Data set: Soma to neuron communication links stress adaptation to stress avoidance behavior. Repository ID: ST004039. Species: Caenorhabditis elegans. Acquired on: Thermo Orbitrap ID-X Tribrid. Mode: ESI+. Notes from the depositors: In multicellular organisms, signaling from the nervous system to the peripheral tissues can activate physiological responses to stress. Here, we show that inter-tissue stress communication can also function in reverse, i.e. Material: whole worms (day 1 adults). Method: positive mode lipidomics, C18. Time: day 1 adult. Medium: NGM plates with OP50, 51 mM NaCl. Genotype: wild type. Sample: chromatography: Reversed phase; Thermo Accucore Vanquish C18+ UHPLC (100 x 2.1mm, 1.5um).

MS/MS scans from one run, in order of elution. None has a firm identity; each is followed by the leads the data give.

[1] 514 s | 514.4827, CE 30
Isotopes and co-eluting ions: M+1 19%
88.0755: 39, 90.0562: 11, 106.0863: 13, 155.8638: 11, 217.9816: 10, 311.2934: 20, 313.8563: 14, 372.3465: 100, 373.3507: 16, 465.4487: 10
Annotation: Best ion formula, uncertain: C31H64NO4+. A better scan would help confirm this. Estimated probability 0.85.
Annotated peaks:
  m/z 88.0755 C4H10NO+
  m/z 106.0863 C4H12NO2+
  m/z 311.2934 C20H39O2+
  m/z 372.3465 C22H46NO3+

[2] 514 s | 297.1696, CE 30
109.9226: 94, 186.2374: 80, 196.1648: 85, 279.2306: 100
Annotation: Best ion formula, uncertain: C16H25O5+. Another ion of the same compound would help confirm this. Some main peaks are unassigned, so the spectrum may be mixed. The spectrum may be mixed.

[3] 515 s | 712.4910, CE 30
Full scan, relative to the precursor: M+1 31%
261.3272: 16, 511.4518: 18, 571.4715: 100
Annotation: Best ion formula, uncertain: C39H71NO8P+. Likely class: Glycerophospholipids. Estimated probability 0.89.
Annotated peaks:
  m/z 571.4715 C37H63O4+

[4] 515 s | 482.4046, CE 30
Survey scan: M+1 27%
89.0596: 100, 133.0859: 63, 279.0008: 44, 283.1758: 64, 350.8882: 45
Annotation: C25H56NO7+; most likely C25H52O7 as [M+NH4]+. No structure assigned. A better scan would help confirm this. Estimated probability 0.84.
Ranked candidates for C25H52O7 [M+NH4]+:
  CCCCCCCCCCCCCOCCOCCOCCOCCOCCOCCO (0.22)
  CCCCCCCCCCCC(C)OCCOCCOCCOCCOCCOCCO (in silico) (0.06)
  something else (0.72)

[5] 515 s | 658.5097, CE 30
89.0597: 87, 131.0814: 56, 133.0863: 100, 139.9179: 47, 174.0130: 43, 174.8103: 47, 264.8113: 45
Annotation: C33H72NO11+; most likely C33H68O11 as [M+NH4]+. No structure assigned. Some main peaks are unassigned, so the spectrum may be mixed.

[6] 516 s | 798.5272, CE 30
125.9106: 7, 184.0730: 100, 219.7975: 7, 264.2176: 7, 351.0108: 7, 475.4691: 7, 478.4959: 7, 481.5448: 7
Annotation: Best ion formula, uncertain: C43H77NO10P+. Estimated probability 0.74. The spectrum may be mixed.
Annotated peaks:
  m/z 184.0730 C5H15NO4P+
  m/z 478.4959 C32H64NO+

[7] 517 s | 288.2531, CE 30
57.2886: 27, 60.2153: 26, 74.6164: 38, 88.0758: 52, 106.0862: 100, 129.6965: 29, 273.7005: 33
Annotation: [M+H]+ of C16H33NO3; a weak lead is Lauryl diethanolamide, CCCCCCCCCCCC(=O)N(CCO)CCO or something close to it. Some main peaks are unassigned, so the spectrum may be mixed. The spectrum may be mixed.

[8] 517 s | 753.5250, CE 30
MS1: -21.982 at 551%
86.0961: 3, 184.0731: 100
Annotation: The ion is C42H75NO8P+. Likely class: Glycerophospholipids. What was isolated is the M+1 isotope of that ion. Estimated probability 0.98.

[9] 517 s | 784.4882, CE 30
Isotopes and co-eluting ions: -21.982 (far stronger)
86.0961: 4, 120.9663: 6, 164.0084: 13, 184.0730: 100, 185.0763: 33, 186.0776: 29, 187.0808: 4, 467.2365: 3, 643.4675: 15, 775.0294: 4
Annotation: Best ion formula, uncertain: C43H72NNaO8P+. Likely class: Glycerophospholipids. Estimated probability 0.68.
Annotated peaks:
  m/z 86.0961 C5H12N+
  m/z 164.0084 C2H8NNaO4P+
  m/z 643.4675 C41H64NaO4+

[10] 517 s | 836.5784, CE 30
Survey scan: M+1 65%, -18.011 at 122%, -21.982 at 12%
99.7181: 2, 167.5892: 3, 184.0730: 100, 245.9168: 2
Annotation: Best ion formula, uncertain: C47H83NO9P+.
Annotated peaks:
  m/z 184.0730 C5H15NO4P+

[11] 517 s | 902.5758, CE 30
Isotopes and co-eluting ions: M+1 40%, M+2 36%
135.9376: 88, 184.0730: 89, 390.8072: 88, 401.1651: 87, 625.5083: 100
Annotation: Best ion formula, uncertain: C47H85NO13P+. A better scan would help confirm this. Estimated probability 0.71.
Annotated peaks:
  m/z 184.0730 C5H15NO4P+

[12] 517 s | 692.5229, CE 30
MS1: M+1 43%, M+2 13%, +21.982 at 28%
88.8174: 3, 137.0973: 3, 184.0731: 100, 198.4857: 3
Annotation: C37H75NO8P+; most likely C37H74NO8P as [M+H]+. No structure assigned. A better scan would help confirm this. Estimated probability 0.83.
Annotated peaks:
  m/z 184.0731 C5H15NO4P+

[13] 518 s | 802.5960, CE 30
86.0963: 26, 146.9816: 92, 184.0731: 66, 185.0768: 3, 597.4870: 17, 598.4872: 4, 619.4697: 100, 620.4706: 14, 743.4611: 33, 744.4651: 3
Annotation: Tentatively the lipid PC 36:2;O (C44H84NO9P, [M+H]+). The call may need more than this one scan. Estimated probability 0.61. The spectrum may be mixed.
Annotated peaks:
  m/z 86.0963 C5H12N+
  m/z 184.0731 C5H15NO4P+
  m/z 619.4697 C34H68O7P+

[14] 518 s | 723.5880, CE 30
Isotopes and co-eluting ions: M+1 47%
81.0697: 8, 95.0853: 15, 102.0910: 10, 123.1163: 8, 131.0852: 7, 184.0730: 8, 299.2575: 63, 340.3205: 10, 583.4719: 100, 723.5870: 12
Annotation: Best ion formula, uncertain: C42H79N2O7+. A better scan would help confirm this.

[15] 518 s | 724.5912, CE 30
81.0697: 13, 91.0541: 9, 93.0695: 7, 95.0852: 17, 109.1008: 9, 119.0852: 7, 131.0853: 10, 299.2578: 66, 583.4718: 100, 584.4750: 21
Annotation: Best ion formula, uncertain: C42H79N2O7+. What was isolated is the M+1 isotope of that ion. The spectrum may be mixed.

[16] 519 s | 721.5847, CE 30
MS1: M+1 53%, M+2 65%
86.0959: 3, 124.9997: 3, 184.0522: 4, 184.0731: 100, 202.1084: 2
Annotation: C39H82N2O7P+; most likely C39H78NO7P as [M+NH4]+. No structure assigned. Estimated probability 0.82.
Annotated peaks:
  m/z 184.0731 C5H15NO4P+

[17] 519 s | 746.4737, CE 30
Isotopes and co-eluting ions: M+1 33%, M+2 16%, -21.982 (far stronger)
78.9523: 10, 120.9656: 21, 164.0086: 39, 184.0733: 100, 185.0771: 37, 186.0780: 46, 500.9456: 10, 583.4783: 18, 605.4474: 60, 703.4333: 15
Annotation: Best ion formula, uncertain: C40H70NNaO8P+. Estimated probability 0.64.
Annotated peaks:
  m/z 164.0086 C2H8NNaO4P+

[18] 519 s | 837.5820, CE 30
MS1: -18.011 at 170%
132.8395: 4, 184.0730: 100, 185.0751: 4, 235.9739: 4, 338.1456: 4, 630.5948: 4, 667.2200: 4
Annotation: Best ion formula, uncertain: C47H83NO9P+.

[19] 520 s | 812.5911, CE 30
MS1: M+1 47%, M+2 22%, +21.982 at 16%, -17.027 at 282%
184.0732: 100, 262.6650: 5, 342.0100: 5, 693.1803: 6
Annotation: Best ion formula, uncertain: C44H83N3O8P+. Another ion of the same compound would help confirm this. Estimated probability 0.75.
Annotated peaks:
  m/z 184.0732 C5H15NO4P+

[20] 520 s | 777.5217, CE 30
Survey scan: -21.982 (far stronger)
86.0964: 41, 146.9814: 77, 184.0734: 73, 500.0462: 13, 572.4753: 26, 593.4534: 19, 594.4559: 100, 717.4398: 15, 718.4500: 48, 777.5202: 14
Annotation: Likely the lipid PC 34:4 (C42H76NO8P, [M+Na]+). What was isolated is the M+1 isotope of that ion. Estimated probability 0.84.

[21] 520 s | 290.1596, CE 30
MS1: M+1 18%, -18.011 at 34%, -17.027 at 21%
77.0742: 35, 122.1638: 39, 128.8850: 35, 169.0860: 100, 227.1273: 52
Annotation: Best ion formula, uncertain: C13H24NO6+. Estimated probability 0.71.
Annotated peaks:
  m/z 169.0860 C9H13O3+
  m/z 227.1273 C12H19O4+ (CH5NO2 lost)
Ranked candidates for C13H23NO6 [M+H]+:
  diethyl 2-[(2S)-4-methyl-1-nitropentan-2-yl]propanedioate, CCOC(=O)C(C(=O)OCC)C(CC(C)C)C[N+](=O)[O-] (0.28)
  something else (0.72)

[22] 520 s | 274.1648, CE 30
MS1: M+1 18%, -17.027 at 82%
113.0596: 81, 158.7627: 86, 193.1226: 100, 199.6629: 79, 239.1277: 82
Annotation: Best ion formula, uncertain: C13H24NO5+. Estimated probability 0.89.
Annotated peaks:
  m/z 113.0596 C6H9O2+
  m/z 193.1226 C12H17O2+ (CH7NO3 lost)
  m/z 239.1277 C13H19O4+ (H2O + NH3 lost)

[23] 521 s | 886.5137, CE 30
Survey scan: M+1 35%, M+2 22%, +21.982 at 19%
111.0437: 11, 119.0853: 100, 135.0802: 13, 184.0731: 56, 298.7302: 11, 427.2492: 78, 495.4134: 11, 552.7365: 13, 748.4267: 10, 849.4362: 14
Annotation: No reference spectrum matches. Formula: undetermined. Small ions: 135.0802 C9H11O+, 119.0853 C9H11+, 111.0437 C6H7O2+.

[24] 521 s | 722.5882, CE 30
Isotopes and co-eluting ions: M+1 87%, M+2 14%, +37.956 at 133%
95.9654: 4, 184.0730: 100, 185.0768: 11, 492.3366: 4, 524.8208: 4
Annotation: Best ion formula, uncertain: C39H82N2O7P+. What was isolated is the M+1 isotope of that ion. Estimated probability 0.70.

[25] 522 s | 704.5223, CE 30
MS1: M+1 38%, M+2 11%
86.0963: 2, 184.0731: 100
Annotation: C38H75NO8P+; most likely C38H74NO8P as [M+H]+. No structure assigned. Likely class: Glycerophospholipids. Estimated probability 1.00.
Annotated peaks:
  m/z 184.0731 C5H15NO4P+

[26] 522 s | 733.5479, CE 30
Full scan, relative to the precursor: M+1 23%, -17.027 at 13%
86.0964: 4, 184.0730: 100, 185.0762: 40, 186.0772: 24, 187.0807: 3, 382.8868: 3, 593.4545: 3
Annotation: Tentatively the lipid PC 29:0 (C37H74NO8P, [M+CH3CN+H]+). Another ion of the same compound would help confirm this. Estimated probability 0.57.
Annotated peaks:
  m/z 86.0964 C5H12N+
  m/z 184.0730 C5H15NO4P+

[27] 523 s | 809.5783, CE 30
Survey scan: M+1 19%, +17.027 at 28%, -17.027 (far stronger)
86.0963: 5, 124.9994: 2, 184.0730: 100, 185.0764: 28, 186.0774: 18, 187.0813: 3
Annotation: Best ion formula, uncertain: C45H82N2O8P+.
Annotated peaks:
  m/z 86.0963 C5H12N+
  m/z 184.0730 C5H15NO4P+

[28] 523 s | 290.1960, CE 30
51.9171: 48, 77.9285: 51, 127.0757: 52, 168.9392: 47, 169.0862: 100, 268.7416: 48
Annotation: Best ion formula, uncertain: C14H28NO5+. A better scan would help confirm this. Some main peaks are unassigned, so the spectrum may be mixed. The spectrum may be mixed.

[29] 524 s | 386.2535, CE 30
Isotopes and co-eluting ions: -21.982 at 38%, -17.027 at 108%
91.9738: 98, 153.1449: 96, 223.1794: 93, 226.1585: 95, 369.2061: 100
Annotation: Best ion formula, uncertain: C20H36NO6+. A better scan would help confirm this.

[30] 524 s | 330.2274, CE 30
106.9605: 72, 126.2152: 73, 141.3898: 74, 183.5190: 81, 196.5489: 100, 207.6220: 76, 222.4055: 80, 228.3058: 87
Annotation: Best ion formula, uncertain: C17H32NO5+. A better scan would help confirm this. Some main peaks are unassigned, so the spectrum may be mixed. The spectrum may be mixed.

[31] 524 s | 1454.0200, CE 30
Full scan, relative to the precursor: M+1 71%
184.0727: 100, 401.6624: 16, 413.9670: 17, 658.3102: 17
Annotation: Best ion formula, uncertain: C78H148N2NaO16P2+.

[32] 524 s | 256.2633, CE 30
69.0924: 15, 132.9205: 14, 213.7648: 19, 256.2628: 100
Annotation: Best ion formula, uncertain: C16H34NO+.

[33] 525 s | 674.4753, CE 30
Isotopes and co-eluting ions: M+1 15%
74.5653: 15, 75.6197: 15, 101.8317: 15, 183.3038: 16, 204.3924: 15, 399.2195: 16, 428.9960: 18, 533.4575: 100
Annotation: The ion is C36H69NO8P+.

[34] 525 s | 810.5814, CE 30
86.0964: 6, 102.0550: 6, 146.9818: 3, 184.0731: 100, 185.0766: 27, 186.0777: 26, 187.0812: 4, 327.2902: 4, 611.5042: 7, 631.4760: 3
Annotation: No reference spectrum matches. Formula: undetermined. Small ions: 102.0550 C4H8NO2+, 86.0964 C5H12N+. The spectrum may be mixed.
